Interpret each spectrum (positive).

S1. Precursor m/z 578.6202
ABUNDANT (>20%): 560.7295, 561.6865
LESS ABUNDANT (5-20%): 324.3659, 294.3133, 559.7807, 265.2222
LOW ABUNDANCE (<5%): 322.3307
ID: The ion is C39H80NO+. A better scan would help confirm this. Elutes at 4110 s.

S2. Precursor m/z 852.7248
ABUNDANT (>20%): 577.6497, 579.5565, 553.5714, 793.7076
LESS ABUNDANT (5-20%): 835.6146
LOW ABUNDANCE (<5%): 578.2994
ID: Tentative composition C51H98NO8+. A better scan would help confirm this. Elutes at 4022 s.
Peaks:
- 553.5714 C40H73+

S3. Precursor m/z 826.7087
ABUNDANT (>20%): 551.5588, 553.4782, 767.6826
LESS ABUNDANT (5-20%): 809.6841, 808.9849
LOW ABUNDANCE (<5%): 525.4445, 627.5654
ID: The ion is C49H96NO8+. A better scan would help confirm this. Elutes at 4016 s.

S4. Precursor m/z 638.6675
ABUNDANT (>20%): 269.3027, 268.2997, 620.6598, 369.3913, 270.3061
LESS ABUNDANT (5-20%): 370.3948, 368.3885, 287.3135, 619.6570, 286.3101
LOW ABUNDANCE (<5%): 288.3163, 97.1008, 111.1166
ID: Tentative composition C42H86NO2+. The selected precursor is its M+2 isotope peak. Elutes at 4027 s.

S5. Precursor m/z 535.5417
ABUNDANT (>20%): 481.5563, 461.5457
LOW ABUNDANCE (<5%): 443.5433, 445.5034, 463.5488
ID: Reads as inorganic or metal-containing ion. A better scan would help confirm this. Elutes at 4050 s.

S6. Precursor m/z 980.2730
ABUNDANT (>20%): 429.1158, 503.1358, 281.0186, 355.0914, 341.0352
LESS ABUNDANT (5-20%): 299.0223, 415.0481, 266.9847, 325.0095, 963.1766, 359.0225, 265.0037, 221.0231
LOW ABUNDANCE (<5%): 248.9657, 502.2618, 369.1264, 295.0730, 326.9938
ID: Reads as siloxane background ion. A better scan would help confirm this. Elutes at 4046 s.

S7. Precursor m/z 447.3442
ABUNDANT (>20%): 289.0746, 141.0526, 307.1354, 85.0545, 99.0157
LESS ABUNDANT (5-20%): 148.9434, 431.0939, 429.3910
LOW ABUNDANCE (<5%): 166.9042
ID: Tentative composition C28H47O4+. A better scan would help confirm this. Much of the strong signal is not assigned to this ion. Elutes at 4033 s.

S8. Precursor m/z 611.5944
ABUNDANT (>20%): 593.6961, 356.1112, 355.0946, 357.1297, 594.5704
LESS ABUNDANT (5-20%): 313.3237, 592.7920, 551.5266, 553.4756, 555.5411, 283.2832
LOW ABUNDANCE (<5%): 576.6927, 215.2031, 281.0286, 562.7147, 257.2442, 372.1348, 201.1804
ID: Tentative composition C39H79O4+. A better scan would help confirm this. Elutes at 4019 s.

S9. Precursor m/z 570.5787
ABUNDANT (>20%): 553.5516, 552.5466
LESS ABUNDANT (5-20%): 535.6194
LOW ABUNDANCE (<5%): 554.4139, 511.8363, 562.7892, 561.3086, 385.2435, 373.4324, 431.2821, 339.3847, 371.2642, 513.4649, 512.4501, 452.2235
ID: Tentative composition C36H76NO3+. Elutes at 4053 s.

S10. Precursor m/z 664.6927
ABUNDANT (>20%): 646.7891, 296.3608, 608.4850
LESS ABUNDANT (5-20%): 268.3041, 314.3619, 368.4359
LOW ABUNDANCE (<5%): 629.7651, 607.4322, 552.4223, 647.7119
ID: The ion is C44H90NO2+. A better scan would help confirm this. Much of the strong signal is not assigned to this ion. Elutes at 4101 s.

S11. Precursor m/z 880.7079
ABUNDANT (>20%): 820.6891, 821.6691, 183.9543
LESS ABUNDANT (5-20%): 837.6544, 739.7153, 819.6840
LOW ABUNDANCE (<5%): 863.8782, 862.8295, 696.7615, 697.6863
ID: Tentative composition C50H100NNaO7P+. This ion alone may not settle the call. Elutes at 4070 s.

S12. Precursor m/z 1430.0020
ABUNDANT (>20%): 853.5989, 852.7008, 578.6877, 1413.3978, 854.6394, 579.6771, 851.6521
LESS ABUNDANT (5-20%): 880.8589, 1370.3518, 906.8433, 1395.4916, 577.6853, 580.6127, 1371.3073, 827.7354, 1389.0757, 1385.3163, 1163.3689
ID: Tentative composition C79H147O17P2+. This ion alone may not settle the call. Much of the strong signal is not assigned to this ion. Elutes at 4030 s.

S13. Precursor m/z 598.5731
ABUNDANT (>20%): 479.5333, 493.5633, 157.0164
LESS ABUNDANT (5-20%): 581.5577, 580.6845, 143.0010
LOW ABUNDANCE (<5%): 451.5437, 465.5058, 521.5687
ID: Tentative composition C37H76NO4+. A better scan would help confirm this. Much of the strong signal is not assigned to this ion. Elutes at 4077 s.

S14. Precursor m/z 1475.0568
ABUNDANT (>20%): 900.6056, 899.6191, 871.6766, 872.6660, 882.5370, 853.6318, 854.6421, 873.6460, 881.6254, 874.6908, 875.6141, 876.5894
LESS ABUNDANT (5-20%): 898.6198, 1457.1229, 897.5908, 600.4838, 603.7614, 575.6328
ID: Tentative composition C81H154NO17P2+. A better scan would help confirm this. Much of the strong signal is not assigned to this ion. Elutes at 4068 s.

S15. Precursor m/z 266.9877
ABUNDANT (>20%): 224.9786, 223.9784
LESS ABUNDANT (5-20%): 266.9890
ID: Reads as inorganic or metal-containing ion. Elutes at 4079 s.

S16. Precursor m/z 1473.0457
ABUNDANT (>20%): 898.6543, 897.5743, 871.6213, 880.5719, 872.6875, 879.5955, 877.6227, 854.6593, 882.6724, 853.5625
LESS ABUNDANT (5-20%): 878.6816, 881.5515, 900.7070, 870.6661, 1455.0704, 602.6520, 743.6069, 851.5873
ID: Tentative composition C81H152NO17P2+. Much of the strong signal is not assigned to this ion. Elutes at 4033 s.

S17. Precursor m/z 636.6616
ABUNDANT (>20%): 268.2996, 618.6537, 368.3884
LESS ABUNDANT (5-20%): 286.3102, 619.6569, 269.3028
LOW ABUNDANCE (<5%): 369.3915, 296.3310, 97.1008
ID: [M+H]+ of C42H85NO2; a weak lead is N-[(2S,3R)-3-hydroxyoctadecan-2-yl]tetracosanamide, CCCCCCCCCCCCCCCCCCCCCCCC(=O)NC(C)C(O)CCCCCCCCCCCCCCC or something close to it. Elutes at 4021 s.
Candidates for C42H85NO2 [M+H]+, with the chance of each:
- N-[(2S,3R)-3-hydroxyoctadecan-2-yl]tetracosanamide, CCCCCCCCCCCCCCCCCCCCCCCC(=O)NC(C)C(O)CCCCCCCCCCCCCCC (0.52)
- N-(1-hydroxyoctadecan-2-yl)tetracosanamide, CCCCCCCCCCCCCCCCCCCCCCCC(=O)NC(CO)CCCCCCCCCCCCCCCC (0.05)
- none of these (0.43)
Peaks:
- 268.2996 C18H38N+
- 286.3102 C18H40NO+
- 368.3884 C24H50NO+
- 618.6537 C42H84NO+ (H2O lost)

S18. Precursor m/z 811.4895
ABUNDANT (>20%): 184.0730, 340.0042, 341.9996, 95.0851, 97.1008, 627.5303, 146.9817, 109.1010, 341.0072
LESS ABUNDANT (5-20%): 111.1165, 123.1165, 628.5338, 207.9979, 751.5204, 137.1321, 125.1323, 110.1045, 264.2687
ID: Fragments with one fitting formula: 137.1321 C10H17+, 125.1323 C9H17+, 123.1165 C9H15+, 111.1165 C8H15+, 109.1010 C8H13+, 97.1008 C7H13+, 95.0851 C7H11+. Elutes at 4047 s.

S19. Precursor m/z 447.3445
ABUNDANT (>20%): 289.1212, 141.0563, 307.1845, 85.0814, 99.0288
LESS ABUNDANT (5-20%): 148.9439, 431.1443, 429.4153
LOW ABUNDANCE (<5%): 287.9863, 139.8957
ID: Tentative composition C28H47O4+. A better scan would help confirm this. Much of the strong signal is not assigned to this ion. Elutes at 4102 s.

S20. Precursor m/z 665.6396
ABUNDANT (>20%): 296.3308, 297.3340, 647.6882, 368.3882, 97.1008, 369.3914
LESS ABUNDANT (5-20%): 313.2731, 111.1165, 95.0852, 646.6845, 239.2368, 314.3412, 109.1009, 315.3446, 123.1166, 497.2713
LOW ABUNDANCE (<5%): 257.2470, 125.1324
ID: Tentative composition C43H85O4+. A better scan would help confirm this. Much of the strong signal is not assigned to this ion. Elutes at 4092 s.

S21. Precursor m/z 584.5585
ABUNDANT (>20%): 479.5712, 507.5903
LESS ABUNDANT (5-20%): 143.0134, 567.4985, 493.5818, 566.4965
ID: Tentative composition C36H74NO4+. A better scan would help confirm this. Much of the strong signal is not assigned to this ion. Elutes at 4038 s.

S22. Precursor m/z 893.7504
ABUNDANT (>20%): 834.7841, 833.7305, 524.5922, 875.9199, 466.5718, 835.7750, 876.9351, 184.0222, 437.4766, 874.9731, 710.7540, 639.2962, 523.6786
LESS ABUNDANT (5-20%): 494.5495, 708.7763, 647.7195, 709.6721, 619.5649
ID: Tentative composition C53H101N2O8+. This ion alone may not settle the call. Elutes at 4022 s.

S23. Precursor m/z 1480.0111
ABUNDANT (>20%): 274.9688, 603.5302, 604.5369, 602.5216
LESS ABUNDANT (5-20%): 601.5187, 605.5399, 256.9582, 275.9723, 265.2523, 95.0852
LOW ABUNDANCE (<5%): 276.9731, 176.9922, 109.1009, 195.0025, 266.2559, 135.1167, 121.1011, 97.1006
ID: Tentative composition C81H148NaO17P2+. The selected precursor is its M+2 isotope peak. Elutes at 4017 s.

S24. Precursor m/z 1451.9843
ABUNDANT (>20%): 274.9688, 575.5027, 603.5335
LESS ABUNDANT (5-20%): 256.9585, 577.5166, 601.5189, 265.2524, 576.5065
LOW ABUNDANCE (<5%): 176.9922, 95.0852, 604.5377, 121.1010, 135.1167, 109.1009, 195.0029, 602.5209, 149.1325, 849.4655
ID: Likely formula C79H146O17P2 ([M+Na]+, ion C79H146NaO17P2+). Class: Glycerophospholipids. Elutes at 4038 s.
Peaks:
- 95.0852 C7H11+
- 176.9922 C3H7NaO5P+
- 256.9585 C3H8NaO8P2+
- 265.2524 C18H33O+
- 274.9688 C3H10NaO9P2+

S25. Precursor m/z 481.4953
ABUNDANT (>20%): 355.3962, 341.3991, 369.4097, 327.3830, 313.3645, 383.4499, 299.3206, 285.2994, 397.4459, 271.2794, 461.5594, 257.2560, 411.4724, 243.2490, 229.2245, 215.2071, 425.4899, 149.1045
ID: Tentative composition C32H65O2+. A better scan would help confirm this. Much of the strong signal is not assigned to this ion. Elutes at 4051 s.

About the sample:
Organism or sample type: Homo sapiens
Instrument: LTQ Orbitrap Velos
Sample: time: 7 hours; treatment: MERS-CoV delta35 mutant infection; method: lipidomics, positive mode; material: Calu-3 2B4 cells
Data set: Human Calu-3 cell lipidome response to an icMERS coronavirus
